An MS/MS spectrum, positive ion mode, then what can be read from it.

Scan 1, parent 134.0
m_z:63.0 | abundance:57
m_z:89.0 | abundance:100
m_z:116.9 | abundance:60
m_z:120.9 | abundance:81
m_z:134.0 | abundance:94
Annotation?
Likely inorganic or metal-containing ion. Retention 27.0 min.

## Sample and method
Species: Mus musculus
Mass spectrometer: maXis
Material: brain
Study: Autism MIA mouse model 20140808
Accession: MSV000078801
